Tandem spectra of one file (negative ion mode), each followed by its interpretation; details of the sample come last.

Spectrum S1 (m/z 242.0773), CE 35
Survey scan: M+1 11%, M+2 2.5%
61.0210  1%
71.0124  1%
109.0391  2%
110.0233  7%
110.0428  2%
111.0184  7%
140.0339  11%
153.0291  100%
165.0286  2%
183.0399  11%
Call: The ion is C9H12N3O5-. tR 310 s.

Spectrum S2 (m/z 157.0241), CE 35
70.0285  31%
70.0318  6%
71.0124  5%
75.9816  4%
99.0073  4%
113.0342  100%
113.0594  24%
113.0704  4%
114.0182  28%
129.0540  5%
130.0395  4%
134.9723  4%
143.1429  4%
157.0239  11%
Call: The ion is C5H5N2O4-. The spectrum may be mixed. tR 314 s.

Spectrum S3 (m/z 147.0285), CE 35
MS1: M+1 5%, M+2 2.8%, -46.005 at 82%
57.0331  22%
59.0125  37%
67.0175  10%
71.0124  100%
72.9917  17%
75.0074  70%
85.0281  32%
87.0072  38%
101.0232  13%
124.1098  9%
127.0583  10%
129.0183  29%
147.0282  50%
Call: Mass differences fit H2O to 129.0183, CH2O2 to 101.0232, C2H4O2 to 87.0072. tR 314 s.

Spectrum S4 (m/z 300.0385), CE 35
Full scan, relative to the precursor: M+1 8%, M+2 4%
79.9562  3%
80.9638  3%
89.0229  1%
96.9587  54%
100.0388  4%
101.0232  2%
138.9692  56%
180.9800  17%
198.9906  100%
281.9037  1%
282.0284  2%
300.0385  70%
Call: Likely N-Acetylglucosamine 6-sulfate, CC(=O)NC1C(O)OC(COS(=O)(=O)O)C(O)C1O (C8H15NO9S, [M-H]-). tR 327 s.

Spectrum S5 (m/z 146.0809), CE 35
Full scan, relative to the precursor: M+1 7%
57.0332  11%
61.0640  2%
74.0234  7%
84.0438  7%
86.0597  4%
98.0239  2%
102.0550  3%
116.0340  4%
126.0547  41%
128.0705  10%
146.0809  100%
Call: Mass differences fit H2O to 128.0705. Low-mass fragments fit 102.0550 C4H8NO2-. tR 327 s.

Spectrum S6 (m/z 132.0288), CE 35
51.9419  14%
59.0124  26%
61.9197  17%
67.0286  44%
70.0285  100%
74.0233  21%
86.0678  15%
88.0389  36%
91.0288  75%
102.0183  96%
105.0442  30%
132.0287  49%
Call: Mass differences fit CH2O to 102.0183, CO2 to 88.0389. The spectrum may be mixed. tR 337 s.

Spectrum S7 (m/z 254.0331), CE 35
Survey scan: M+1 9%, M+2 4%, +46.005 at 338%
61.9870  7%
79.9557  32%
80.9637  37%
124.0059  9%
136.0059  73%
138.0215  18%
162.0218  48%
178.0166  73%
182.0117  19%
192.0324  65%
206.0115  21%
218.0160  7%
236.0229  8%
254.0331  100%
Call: The ion is C7H12NO7S-. Another ion of the same compound would help confirm this. tR 347 s.

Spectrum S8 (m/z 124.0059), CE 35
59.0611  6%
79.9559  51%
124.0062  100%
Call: Reads as inorganic or metal-containing ion. This scan alone may not settle the call. Confidence 0.76. The spectrum may be mixed. tR 363 s.

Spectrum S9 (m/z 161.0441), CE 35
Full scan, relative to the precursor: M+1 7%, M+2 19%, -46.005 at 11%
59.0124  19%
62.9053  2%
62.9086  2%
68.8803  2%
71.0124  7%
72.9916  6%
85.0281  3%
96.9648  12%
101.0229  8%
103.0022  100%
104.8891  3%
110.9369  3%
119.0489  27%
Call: Ion formula probably C6H9O5-. Another ion of the same compound would help confirm this. tR 363 s.

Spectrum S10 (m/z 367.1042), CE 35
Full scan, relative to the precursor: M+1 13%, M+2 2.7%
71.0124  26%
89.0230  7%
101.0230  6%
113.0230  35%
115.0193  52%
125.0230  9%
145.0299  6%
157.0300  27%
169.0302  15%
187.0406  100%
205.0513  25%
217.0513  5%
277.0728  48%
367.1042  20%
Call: Mass differences fit C6H10O5 to 205.0513, C6H12O6 to 187.0406. Formula candidates: C18H15N4O5- (98% of fragment height). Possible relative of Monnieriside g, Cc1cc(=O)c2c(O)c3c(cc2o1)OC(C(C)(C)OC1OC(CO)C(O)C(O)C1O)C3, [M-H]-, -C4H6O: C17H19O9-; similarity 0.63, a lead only. tR 369 s.

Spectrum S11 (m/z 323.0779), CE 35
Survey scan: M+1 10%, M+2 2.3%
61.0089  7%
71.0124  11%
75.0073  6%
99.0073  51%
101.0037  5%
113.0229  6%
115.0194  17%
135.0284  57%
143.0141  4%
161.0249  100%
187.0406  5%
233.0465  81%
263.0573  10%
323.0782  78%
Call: Ion formula probably C15H15O8-. Confidence 0.64. tR 372 s.
Assigned peaks: 161.0249: C9H5O3- | 187.0406: C11H7O3- | 233.0465: C12H9O5- (C3H6O3 lost) | 263.0573: C13H11O6- (C2H4O2 lost) | 323.0782: precursor

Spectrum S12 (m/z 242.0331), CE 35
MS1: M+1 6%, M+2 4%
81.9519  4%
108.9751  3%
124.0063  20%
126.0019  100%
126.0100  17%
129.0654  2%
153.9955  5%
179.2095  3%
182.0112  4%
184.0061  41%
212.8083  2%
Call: Likely iron adduct ion: FeC6H15N2O3Na-. Confidence 0.64. tR 397 s.

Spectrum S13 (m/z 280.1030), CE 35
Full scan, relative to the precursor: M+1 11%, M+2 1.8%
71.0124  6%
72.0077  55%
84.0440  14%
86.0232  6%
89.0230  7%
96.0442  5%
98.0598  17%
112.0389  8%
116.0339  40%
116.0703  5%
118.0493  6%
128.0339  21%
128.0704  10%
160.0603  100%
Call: Ion C10H18NO8-, likely [M-H]- of C10H19NO8; structure open. tR 407 s.

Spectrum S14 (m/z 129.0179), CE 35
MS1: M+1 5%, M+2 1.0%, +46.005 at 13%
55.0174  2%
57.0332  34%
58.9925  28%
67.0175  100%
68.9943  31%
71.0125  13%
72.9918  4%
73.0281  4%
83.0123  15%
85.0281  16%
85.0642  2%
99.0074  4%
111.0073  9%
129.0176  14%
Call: Mass differences fit CO2 to 85.0281, CH2O2 to 83.0123. tR 413 s.

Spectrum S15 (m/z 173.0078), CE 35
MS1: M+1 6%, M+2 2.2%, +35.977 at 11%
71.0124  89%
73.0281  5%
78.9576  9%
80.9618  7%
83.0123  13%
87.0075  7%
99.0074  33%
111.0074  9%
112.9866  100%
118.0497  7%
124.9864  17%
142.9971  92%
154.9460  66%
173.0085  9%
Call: Ion formula probably C6H5O6-. Another ion of the same compound would help confirm this. tR 413 s.

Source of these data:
Sample origin: Mus musculus
Acquired on: Thermo Q Exactive Orbitrap
Preparation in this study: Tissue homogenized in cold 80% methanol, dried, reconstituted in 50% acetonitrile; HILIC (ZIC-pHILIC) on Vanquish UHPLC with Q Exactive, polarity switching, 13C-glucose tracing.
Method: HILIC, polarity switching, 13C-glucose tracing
Genotype: wild type
Material: placenta
Sample: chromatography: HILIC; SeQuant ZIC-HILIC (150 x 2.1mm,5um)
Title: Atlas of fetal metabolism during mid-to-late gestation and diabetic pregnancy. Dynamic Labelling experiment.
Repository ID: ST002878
